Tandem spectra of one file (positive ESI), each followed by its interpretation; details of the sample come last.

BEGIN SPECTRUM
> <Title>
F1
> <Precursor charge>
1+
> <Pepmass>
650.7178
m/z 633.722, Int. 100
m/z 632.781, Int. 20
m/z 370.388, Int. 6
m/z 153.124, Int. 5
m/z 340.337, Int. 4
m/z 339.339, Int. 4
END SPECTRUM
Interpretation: Reads as inorganic or metal-containing ion. Eluted at 4214 s.

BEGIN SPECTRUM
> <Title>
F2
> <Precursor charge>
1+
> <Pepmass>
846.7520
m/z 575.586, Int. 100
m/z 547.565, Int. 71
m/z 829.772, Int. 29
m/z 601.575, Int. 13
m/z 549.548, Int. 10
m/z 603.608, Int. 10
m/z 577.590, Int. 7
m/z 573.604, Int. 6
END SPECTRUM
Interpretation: Best ion formula, uncertain: C53H100NO6+. A better scan would help confirm this. Eluted at 4179 s.

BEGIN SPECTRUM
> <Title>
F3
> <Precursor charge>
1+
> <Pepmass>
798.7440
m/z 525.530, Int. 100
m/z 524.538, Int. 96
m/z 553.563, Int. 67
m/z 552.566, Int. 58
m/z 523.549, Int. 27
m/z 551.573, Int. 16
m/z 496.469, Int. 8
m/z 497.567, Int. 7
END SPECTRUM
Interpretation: Best ion formula, uncertain: C49H98NO6+. The selected precursor is its M+2 isotope peak. Eluted at 4224 s.

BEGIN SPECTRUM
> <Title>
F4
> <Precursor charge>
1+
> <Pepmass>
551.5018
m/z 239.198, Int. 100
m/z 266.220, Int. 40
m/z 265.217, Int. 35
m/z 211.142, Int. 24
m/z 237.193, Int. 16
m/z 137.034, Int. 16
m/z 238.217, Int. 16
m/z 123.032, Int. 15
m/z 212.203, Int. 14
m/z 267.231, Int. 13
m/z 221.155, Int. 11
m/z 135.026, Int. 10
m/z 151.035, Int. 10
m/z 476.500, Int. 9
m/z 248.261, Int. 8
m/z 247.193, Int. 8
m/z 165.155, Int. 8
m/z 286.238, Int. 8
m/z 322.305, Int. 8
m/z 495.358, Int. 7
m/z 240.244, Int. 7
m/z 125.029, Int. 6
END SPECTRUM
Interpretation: Best ion formula, uncertain: C35H67O4+. A better scan would help confirm this. Eluted at 4224 s.

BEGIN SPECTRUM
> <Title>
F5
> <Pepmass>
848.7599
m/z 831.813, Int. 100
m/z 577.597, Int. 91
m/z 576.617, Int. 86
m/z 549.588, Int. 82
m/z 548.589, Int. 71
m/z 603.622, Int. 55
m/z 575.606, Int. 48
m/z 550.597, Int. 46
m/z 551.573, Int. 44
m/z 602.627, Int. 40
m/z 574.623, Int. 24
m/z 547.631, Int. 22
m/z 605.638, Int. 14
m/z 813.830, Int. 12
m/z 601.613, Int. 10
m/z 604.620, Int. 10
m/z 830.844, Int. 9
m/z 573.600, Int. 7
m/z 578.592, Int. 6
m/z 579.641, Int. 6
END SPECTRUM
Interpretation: Best ion formula, uncertain: C53H100NO6+. The selected precursor is its M+2 isotope peak. Eluted at 4186 s.

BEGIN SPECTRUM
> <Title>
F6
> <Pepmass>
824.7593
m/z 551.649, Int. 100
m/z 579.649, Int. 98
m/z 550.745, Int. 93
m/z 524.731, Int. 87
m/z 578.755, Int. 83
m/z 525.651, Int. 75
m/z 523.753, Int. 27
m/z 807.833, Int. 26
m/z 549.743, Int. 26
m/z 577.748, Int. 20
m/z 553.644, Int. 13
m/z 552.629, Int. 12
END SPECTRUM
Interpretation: Best ion formula, uncertain: C51H100NO6+. The selected precursor is its M+2 isotope peak. Eluted at 4218 s.

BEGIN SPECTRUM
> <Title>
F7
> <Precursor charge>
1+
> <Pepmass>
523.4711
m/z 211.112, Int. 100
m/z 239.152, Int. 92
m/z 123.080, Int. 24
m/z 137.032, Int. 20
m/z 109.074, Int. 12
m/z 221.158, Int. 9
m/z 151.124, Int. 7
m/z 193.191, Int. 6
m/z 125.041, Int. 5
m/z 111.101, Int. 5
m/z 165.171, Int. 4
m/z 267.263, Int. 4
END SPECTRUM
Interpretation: Composition C33H63O4+; not identified further. A better scan would help confirm this. Eluted at 4231 s.

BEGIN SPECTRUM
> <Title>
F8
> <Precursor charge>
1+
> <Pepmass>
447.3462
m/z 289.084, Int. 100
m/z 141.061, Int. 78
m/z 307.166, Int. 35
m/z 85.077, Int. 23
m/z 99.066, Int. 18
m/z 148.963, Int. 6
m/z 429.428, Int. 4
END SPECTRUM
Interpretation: Best ion formula, uncertain: C28H47O4+. A better scan would help confirm this. Some main peaks are unassigned, so the spectrum may be mixed. Eluted at 4180 s.

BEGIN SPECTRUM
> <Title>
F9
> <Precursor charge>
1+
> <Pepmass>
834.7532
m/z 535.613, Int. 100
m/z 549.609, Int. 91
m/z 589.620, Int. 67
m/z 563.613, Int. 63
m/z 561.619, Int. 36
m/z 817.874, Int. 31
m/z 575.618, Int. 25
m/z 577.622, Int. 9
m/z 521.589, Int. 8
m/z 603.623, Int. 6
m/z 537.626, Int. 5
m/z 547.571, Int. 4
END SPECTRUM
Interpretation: Best ion formula, uncertain: C52H100NO6+. A better scan would help confirm this. Eluted at 4200 s.

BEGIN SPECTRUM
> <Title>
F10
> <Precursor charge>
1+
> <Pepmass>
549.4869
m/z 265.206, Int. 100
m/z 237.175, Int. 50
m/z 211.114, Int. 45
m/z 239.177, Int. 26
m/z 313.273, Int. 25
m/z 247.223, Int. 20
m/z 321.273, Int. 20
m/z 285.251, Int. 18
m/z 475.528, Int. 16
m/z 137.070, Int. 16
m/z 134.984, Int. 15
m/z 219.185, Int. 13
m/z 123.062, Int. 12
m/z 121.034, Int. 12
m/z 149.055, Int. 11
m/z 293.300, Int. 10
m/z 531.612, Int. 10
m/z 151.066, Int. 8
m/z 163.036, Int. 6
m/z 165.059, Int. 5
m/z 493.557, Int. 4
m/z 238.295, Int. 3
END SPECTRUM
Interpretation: Composition C35H65O4+; not identified further. A better scan would help confirm this. Eluted at 4174 s.

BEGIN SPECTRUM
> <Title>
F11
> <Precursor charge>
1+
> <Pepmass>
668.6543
m/z 451.525, Int. 100 "C32H67+"
m/z 423.493, Int. 52 "C30H63+"
m/z 255.214, Int. 47
m/z 283.275, Int. 34
m/z 437.515, Int. 25
m/z 269.236, Int. 13
m/z 465.529, Int. 13
m/z 409.467, Int. 7
m/z 479.567, Int. 7
m/z 650.876, Int. 6
m/z 311.386, Int. 6
m/z 651.759, Int. 6
m/z 241.206, Int. 6
m/z 297.362, Int. 6
END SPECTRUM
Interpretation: Best ion formula, uncertain: C42H86NO4+. Eluted at 4209 s.

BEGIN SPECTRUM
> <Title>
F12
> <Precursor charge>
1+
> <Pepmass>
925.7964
m/z 579.594, Int. 100
m/z 578.614, Int. 83
m/z 908.824, Int. 83
m/z 907.887, Int. 46
m/z 580.595, Int. 40
m/z 625.579, Int. 25 "C42H75NO2+•"
m/z 577.605, Int. 25 "C38H77N2O+"
m/z 626.596, Int. 21
m/z 651.591, Int. 17 "C41H79O5+"
m/z 652.602, Int. 10 "C44H78NO2+"
m/z 576.591, Int. 10
m/z 575.542, Int. 10
m/z 650.610, Int. 9 "C41H80NO4+"
m/z 624.612, Int. 9
m/z 654.722, Int. 8
m/z 312.191, Int. 7
m/z 653.705, Int. 6
m/z 311.229, Int. 5
m/z 313.264, Int. 4 "C21H33N2+"
m/z 890.925, Int. 4
m/z 602.635, Int. 4
m/z 628.657, Int. 4
END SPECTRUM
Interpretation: Best ion formula, uncertain: C58H105N2O6+. Another ion of the same compound would help confirm this. Eluted at 4212 s.

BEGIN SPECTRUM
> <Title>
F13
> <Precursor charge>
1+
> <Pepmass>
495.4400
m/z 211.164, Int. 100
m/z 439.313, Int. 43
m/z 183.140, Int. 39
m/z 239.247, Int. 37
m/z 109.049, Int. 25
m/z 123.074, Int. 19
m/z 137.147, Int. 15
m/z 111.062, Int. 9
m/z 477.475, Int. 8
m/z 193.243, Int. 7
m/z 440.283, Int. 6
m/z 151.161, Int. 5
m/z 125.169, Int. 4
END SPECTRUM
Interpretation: Composition C31H59O4+; not identified further. A better scan would help confirm this. Eluted at 4176 s.

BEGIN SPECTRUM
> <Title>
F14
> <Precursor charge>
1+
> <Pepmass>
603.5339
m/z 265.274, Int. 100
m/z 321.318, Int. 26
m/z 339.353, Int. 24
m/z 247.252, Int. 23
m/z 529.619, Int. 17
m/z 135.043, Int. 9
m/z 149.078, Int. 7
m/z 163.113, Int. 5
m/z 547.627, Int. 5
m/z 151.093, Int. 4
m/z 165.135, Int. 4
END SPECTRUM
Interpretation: Composition C39H71O4+; not identified further. A better scan would help confirm this. Some main peaks are unassigned, so the spectrum may be mixed. Eluted at 4227 s.

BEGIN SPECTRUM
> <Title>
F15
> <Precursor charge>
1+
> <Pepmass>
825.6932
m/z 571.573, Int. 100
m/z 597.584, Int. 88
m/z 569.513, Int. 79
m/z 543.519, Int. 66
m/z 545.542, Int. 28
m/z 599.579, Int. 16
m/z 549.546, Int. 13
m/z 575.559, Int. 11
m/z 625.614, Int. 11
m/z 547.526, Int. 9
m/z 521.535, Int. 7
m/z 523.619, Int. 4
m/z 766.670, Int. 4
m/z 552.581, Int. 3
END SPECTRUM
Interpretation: Composition C51H94NaO6+; not identified further. A better scan would help confirm this. Eluted at 4184 s.

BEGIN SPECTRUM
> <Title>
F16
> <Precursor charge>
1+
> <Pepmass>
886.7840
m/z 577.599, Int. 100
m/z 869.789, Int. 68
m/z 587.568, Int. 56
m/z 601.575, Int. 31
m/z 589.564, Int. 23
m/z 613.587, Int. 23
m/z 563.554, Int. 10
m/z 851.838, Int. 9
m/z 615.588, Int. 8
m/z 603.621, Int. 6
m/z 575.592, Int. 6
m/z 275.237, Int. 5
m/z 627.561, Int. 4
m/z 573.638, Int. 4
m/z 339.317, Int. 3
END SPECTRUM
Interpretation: Composition C56H104NO6+; not identified further. A better scan would help confirm this. Eluted at 4219 s.

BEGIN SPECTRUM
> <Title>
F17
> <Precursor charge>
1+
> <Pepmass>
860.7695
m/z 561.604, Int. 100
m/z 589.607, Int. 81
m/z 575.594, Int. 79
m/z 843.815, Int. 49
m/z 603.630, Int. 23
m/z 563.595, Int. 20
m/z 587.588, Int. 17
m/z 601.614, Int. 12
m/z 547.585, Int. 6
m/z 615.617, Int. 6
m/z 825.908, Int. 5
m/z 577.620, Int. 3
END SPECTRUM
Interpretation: Best ion formula, uncertain: C54H102NO6+. A better scan would help confirm this. Eluted at 4208 s.

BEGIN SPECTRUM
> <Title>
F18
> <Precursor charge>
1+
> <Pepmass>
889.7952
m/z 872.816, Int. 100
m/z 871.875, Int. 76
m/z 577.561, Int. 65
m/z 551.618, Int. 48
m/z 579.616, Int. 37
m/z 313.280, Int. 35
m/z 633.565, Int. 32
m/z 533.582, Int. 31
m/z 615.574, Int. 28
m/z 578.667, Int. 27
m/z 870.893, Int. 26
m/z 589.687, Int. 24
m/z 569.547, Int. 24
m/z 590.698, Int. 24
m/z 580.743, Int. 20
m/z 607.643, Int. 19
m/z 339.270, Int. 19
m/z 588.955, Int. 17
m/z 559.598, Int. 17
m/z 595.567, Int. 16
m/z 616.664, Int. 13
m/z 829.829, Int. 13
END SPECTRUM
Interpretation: Best ion formula, uncertain: C55H105N2O6+. Another ion of the same compound would help confirm this. Eluted at 4226 s.

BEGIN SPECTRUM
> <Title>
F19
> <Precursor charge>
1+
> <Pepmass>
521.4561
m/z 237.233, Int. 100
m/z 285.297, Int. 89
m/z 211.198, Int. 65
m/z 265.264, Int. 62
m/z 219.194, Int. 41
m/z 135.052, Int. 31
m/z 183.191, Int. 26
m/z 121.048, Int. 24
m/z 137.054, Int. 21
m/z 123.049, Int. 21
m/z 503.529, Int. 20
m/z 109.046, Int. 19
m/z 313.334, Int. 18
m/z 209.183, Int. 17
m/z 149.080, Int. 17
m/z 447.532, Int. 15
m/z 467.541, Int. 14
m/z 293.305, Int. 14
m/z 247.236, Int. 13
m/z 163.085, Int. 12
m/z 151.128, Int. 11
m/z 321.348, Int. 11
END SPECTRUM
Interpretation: Composition C33H61O4+; not identified further. A better scan would help confirm this. Some main peaks are unassigned, so the spectrum may be mixed. Eluted at 4180 s.

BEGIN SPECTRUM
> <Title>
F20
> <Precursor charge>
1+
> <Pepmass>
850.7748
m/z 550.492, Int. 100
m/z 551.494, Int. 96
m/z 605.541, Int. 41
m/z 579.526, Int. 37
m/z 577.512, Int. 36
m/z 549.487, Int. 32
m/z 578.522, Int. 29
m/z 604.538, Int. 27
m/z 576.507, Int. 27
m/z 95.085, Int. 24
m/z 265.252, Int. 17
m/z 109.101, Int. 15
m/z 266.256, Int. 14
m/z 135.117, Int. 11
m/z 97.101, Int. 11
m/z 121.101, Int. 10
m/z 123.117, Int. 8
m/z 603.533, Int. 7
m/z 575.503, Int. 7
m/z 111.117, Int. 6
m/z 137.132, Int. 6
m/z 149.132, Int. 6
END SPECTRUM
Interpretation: Best ion formula, uncertain: C53H102NO6+. The selected precursor is its M+2 isotope peak. Eluted at 4223 s.

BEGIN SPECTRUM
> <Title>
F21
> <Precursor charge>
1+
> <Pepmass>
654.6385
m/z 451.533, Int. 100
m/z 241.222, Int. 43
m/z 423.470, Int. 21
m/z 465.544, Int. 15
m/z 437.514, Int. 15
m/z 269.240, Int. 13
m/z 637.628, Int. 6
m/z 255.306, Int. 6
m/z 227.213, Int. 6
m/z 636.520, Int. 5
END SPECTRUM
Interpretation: Best ion formula, uncertain: C41H84NO4+. Eluted at 4183 s.

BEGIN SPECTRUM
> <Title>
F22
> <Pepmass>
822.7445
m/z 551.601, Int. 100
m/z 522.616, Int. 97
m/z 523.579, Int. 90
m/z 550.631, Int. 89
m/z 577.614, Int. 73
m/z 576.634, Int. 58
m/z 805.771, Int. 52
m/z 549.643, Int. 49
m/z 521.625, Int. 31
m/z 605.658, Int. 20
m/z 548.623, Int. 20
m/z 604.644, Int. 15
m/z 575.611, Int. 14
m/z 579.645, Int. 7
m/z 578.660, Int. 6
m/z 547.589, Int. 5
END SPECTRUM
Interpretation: Best ion formula, uncertain: C51H98NO6+. The selected precursor is its M+2 isotope peak. Eluted at 4175 s.

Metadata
Species: Homo sapiens
MS platform: LTQ Orbitrap Velos
Treatment: MERS-CoV delta35 mutant infection
Method: lipidomics, positive mode
Material: Calu-3 2B4 cells
Time: 12 hours
Study: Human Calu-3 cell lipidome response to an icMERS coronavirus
